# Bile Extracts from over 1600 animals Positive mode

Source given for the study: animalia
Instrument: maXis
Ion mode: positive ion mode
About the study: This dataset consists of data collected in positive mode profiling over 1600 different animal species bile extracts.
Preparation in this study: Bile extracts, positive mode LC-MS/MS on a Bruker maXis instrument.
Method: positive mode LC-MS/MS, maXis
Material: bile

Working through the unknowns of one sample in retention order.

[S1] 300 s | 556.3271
[213.1644 25] "C16H21+"
[248.0949 19] "C10H18NO4S+"
[253.1953 62] "C19H25+"
[255.2070 24]
[281.2229 38]
[457.3311 32]
[475.3391 44] "C29H47O5+ (H3NO2S lost)"
[502.2971 100] "C29H44NO4S+ (3 H2O lost)"
[503.2991 42]
[554.2412 24]
Assignment: [M+H-H2O]+ of C29H51NO8S; probably CC(CCC(O)C(C)C(=O)NCCS(=O)(=O)O)C1CCC2C3C(O)CC4CC(O)CCC4(C)C3CC(O)C12C or a near isomer. Class: Steroids and steroid derivatives. Confidence 0.87.
Chance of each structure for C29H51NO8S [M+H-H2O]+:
- CC(CCC(O)C(C)C(=O)NCCS(=O)(=O)O)C1CCC2C3C(O)CC4CC(O)CCC4(C)C3CC(O)C12C: 0.20
- not listed: 0.80

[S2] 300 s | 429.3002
[145.1015 34] "C11H13+"
[157.0994 27] "C12H13+"
[159.1190 37]
[185.1305 27] "C14H17+"
[199.1473 26] "C15H19+"
[227.1778 29] "C17H23+"
[411.2840 29]
[413.3017 100]
[414.3043 30]
[429.2986 73] "C27H41O4+ (precursor)"
Assignment: The ion is C27H41O4+. Class: Steroids and steroid derivatives. Confidence 0.99.

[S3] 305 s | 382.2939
[109.0990 26]
[121.1020 16] "C9H13+"
[123.1148 18]
[144.1018 25] "C7H14NO2+"
[145.1022 12]
[147.1159 23] "C11H15+"
[203.1781 23] "C15H23+ (C7H17NO4 lost)"
[241.1441 12] "C13H21O4+ (C9H19N lost)"
[255.1602 15] "C14H23O4+ (C8H17N lost)"
[382.2944 100] "C22H40NO4+ (precursor)"
Assignment: The ion is C22H40NO4+. Confidence 0.99.

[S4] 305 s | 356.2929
[145.1024 55] "C11H13+"
[147.1176 79] "C11H15+"
[159.1185 59]
[161.1344 56]
[175.1506 58]
[177.1287 58]
[201.1638 100] "C15H21+ (C9H17NO lost)"
[213.1825 54]
[215.1808 87] "C16H23+ (C8H15NO lost)"
[356.2914 63] "C24H38NO+ (precursor)"
Assignment: Best ion formula, uncertain: C24H38NO+. Confidence 0.69.
Chance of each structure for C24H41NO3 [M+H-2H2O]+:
- CC(CCC(N)=O)C1CCC2C3C(O)CC4CC(O)CCC4(C)C3CCC12C: 0.23
- CC(CCC(N)=O)C1CCC2C3CC(O)C4CC(O)CCC4(C)C3CCC12C (in silico): 0.07
- not listed: 0.70

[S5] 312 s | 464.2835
[126.0233 59]
[133.1006 44] "C10H13+"
[147.1155 45] "C11H15+"
[149.1336 46] "C11H17+"
[159.1171 39] "C12H15+"
[161.1346 44] "C9H21S+"
[201.1641 100] "C15H21+"
[208.0652 40] "C7H14NO4S+"
[213.1616 43] "C16H21+"
[215.1814 49] "C13H27S+"
Assignment: Best ion formula, uncertain: C26H42NO4S+. Confidence 0.54.

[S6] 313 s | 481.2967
[109.1006 8] "C8H13+"
[145.1014 7] "C11H13+"
[161.1317 10] "C12H17+"
[199.1463 8] "C15H19+"
[201.1623 7] "C15H21+"
[213.1611 11]
[255.2122 13]
[367.2961 8] "C26H39O+ (CH6O4S lost)"
[413.3034 100] "C27H41O3+ (H4O2S lost)"
[431.3132 13] "C27H43O4+ (H2OS lost)"
Assignment: Ion C27H45O5S+, likely [M+H-2H2O]+ of C27H48O7S; structure open. Class: Steroids and steroid derivatives. This scan alone may not settle the call. Confidence 0.74.

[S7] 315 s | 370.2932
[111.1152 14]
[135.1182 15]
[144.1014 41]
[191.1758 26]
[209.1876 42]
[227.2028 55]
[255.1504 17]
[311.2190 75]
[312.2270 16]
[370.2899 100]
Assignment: Losses from the precursor: C3H9N to 311.2190. Small ions: 111.1152 C8H15+.

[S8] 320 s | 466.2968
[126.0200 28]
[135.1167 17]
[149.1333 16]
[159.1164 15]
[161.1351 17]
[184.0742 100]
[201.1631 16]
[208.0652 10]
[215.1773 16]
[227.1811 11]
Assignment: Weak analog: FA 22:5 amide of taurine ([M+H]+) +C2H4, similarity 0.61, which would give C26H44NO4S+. Small ions: 159.1164 C12H15+, 149.1333 C11H17+, 135.1167 C10H15+.

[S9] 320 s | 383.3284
[147.1171 34] "C11H15+"
[161.1312 45] "C12H17+"
[187.1487 45] "C14H19+ (C13H24O lost)"
[199.1467 47] "C15H19+ (C12H24O lost)"
[213.1607 45]
[215.1787 40] "C16H23+ (C11H20O lost)"
[255.2077 47]
[281.2273 38] "C21H29+ (C6H14O lost)"
[365.3185 100] "C27H41+ (H2O lost)"
[383.3266 79] "C27H43O+ (precursor)"
Assignment: Ion C27H43O+, likely [M+H-2H2O]+ of C27H46O3; structure open. Class: Steroids and steroid derivatives. Confidence 0.78.
Chance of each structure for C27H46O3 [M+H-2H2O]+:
- CC(C)=CCCC(C)C1CCC2C3C(O)CC4CC(O)CCC4(C)C3CC(O)C12C: 0.11
- not listed: 0.89

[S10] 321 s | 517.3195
[201.1631 38] "C15H21+"
[203.1807 32]
[215.1797 63] "C16H23+"
[255.2105 27] "C19H27+"
[365.3188 29]
[383.3300 89] "C24H47OS+ (C3H2O6 lost)"
[384.3315 34]
[401.3394 100]
[402.3439 36]
[463.2856 27] "C27H43O4S+ (3 H2O lost)"
Assignment: Ion C27H49O7S+, likely [M+H]+ of C27H48O7S; structure open. Class: Steroids and steroid derivatives. Confidence 0.96.

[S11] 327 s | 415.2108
[105.0680 9]
[109.1012 13] "C8H13+"
[110.0475 10]
[118.0868 10]
[119.0844 100] "C9H11+"
[121.1026 9]
[135.0814 13] "C9H11O+"
[143.0915 10]
[144.0987 9]
[161.1250 10]
Assignment: Best ion formula, uncertain: C24H31O6+. Confidence 0.79.

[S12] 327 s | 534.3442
[213.1630 16] "C16H21+"
[365.3175 30]
[383.3305 88] "C24H47OS+ (C3H5NO6 lost)"
[384.3326 33]
[399.3222 29]
[401.3393 35]
[402.3412 13]
[457.3259 30]
[463.2863 100] "C27H43O4S+ (H9NO3 lost)"
[464.2874 29]
Assignment: Best ion formula, uncertain: C27H52NO7S+. Confidence 0.69.

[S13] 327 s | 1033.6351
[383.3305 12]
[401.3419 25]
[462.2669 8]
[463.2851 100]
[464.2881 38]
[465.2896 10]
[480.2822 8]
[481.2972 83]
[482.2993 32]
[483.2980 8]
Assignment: Best ion formula, uncertain: C54H97O14S2+. Class: Steroids and steroid derivatives. Confidence 0.83.

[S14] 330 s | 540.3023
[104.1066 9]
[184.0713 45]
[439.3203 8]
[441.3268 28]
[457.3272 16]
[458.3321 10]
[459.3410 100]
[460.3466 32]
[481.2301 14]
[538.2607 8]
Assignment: Best ion formula, uncertain: C28H47NO7P+. Much of the strong signal is not assigned to this ion.

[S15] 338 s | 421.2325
[110.0701 50]
[141.0830 10]
[146.9819 56] "C2H5NaO4P+"
[156.0768 51]
[184.0726 13]
[203.0380 17]
[221.0553 47]
[321.1429 100] "C12H27NaO6P+ (C6H12O lost)"
[369.2762 13]
[421.2314 54] "C18H39NaO7P+ (precursor)"
Assignment: [M+Na]+ of C18H39O7P; best candidate, uncertain: Tri(butoxyethyl)phosphate, CCCCOCCOP(=O)(OCCOCCCC)OCCOCCCC. Class: Organic phosphoric acids and derivatives. Confidence 0.58.
Chance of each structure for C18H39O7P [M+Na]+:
- Tri(butoxyethyl)phosphate, CCCCOCCOP(=O)(OCCOCCCC)OCCOCCCC: 0.63
- not listed: 0.37

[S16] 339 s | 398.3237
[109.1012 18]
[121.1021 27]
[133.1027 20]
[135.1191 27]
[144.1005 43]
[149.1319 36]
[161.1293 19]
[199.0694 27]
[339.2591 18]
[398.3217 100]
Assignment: Small ions: 121.1021 C9H13+, 109.1012 C8H13+.

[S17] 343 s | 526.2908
[105.0690 19] "C8H9+"
[107.0856 19] "C8H11+"
[109.0993 10]
[119.0846 18] "C9H11+"
[121.1016 13] "C9H13+"
[131.0845 15] "C10H11+"
[147.1198 12]
[184.0732 18] "C5H15NO4P+"
[385.2729 100] "C25H37O3+ (C2H8NO4P lost)"
[386.2685 20]
Assignment: The ion is C27H45NO7P+. Class: Glycerophospholipids. This scan alone may not settle the call. Confidence 0.98.

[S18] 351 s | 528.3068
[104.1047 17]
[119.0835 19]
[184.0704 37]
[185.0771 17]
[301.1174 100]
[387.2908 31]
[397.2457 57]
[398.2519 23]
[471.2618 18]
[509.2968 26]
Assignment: The ion is C27H47NO7P+. This scan alone may not settle the call.

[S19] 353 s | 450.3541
[95.0872 12]
[109.1014 33] "C8H13+"
[123.1183 17]
[137.1310 16] "C10H17+"
[144.1018 23] "C7H14NO2+"
[147.1184 8]
[184.0698 8]
[282.2802 8] "C18H36NO+ (C9H12O3 lost)"
[313.2727 37] "C19H37O3+ (C8H11NO lost)"
[450.3548 100] "C27H48NO4+ (precursor)"
Assignment: Best ion formula, uncertain: C27H48NO4+. Confidence 0.52.

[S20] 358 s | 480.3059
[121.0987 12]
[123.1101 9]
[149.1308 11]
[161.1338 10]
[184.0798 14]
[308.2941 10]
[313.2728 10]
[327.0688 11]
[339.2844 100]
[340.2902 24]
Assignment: The ion is C23H47NO7P+.

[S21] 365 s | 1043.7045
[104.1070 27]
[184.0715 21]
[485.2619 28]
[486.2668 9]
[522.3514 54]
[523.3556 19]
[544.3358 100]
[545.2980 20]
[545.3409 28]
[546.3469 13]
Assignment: The ion is C52H105N2O14P2+. This scan alone may not settle the call. Much of the strong signal is not assigned to this ion.

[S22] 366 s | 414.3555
[278.2868 31]
[290.2805 30]
[308.2901 24]
[324.2878 100] "C20H38NO2+ (C4H10O2 lost)"
[336.2888 61] "C21H38NO2+ (C3H10O2 lost)"
[337.2938 19]
[354.2959 35]
[355.2798 12]
[366.3296 13]
[414.3550 32] "C24H48NO4+ (precursor)"
Assignment: Best ion formula, uncertain: C24H48NO4+. Confidence 0.73.

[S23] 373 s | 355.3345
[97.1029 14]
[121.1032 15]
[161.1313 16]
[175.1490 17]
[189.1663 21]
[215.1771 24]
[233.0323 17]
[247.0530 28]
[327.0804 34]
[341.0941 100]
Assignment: Not annotated.

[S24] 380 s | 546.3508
[104.1005 12]
[146.9826 100]
[184.0717 40]
[339.2973 15]
[341.2380 13]
[341.3021 95] "C21H41O3+"
[342.3057 16]
[487.2731 48]
[488.2705 18] "C22H44NNaO7P+ (C4H10 lost)"
[544.2708 15]
Assignment: Ion C26H54NNaO7P+, likely [M+Na]+ of C26H54NO7P; structure open. Class: Glycerophospholipids. Confidence 0.73.

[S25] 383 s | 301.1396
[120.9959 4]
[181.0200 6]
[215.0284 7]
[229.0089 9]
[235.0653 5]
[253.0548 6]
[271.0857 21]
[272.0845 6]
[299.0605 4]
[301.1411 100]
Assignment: Best ion formula, uncertain: C16H22NaO4+. This scan alone may not settle the call.

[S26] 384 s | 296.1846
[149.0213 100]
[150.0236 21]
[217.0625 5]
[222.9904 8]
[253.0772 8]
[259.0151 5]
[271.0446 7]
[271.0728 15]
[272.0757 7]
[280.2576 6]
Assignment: The ion is C16H26NO4+. Much of the strong signal is not assigned to this ion.

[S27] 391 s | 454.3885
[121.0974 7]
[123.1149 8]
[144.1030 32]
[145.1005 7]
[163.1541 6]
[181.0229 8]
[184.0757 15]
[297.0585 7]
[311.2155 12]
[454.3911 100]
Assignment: Small ions: 163.1541 C6H19N4O+, 144.1030 C7H14NO2+.

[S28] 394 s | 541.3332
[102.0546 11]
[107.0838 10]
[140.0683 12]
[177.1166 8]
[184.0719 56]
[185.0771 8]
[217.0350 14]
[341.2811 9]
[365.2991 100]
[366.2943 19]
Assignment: Best ion formula, uncertain: C25H51NO9P+. The selected precursor is its M+1 isotope peak. Confidence 0.52.

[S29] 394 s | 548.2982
[104.1111 14]
[120.9669 18] "C2H2O4P+"
[184.0735 100]
[195.0053 18]
[207.9963 36] "C3H8NNaO6P+"
[341.3022 34] "C21H41O3+"
[443.2495 13] "C21H41NaO6P+ (C3H7NO3 lost)"
[461.2654 55]
[462.2603 13]
[487.2739 20]
Assignment: Best ion formula, uncertain: C24H48NNaO9P+. Confidence 0.58.

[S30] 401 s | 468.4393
[102.0901 30] "C5H12NO+"
[147.1181 15]
[149.1366 9]
[184.0717 25]
[311.2949 75] "C20H39O2+ (C9H19NO lost)"
[312.2980 13]
[328.3255 12]
[368.3495 100] "C23H46NO2+ (C6H12O lost)"
[369.3601 25]
[468.4451 21] "C29H58NO3+ (precursor)"
Assignment: Tentatively CCCCCCCCCCCCCCCCCC(=O)OCCN1C(C)(C)CC(O)CC1(C)C or a related isomer (C29H57NO3, [M+H]+). Class: Fatty Acyls. This scan alone may not settle the call. Confidence 0.70.
Chance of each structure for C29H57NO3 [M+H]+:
- CCCCCCCCCCCCCCCCCC(=O)OCCN1C(C)(C)CC(O)CC1(C)C: 0.70
- not listed: 0.30
